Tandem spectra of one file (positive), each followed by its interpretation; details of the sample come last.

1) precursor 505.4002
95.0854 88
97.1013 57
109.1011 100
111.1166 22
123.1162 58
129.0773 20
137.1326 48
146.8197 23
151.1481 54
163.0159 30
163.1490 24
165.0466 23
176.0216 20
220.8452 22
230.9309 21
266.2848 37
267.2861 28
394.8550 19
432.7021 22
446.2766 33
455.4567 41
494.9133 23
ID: Tentative composition C30H53N2O4+. Estimated probability 0.70. RT 59.9 min.
Peaks: 95.0854 = C7H11+; 97.1013 = C7H13+; 109.1011 = C8H13+; 111.1166 = C8H15+; 123.1162 = C9H15+; 137.1326 = C10H17+; 151.1481 = C11H19+; 163.1490 = C12H19+; 266.2848 = C18H36N+

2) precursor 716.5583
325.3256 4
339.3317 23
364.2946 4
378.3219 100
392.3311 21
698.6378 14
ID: Tentative composition C40H79NO7P+. RT 60.0 min.

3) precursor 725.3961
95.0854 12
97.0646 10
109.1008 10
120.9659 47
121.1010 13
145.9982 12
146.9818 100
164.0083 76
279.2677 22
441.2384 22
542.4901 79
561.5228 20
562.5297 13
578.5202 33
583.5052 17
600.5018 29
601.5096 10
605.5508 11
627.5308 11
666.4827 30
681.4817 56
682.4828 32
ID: By mass alone: 121.1010 C9H13+, 109.1008 C8H13+, 97.0646 C6H9O+, 95.0854 C7H11+. RT 59.2 min.

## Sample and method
Organism: Homo sapiens
Acquired on: LTQ Orbitrap Velos
Material: primary lung fibroblasts
Time: 36 h
Treatment: icMERS-CoV infection
Method: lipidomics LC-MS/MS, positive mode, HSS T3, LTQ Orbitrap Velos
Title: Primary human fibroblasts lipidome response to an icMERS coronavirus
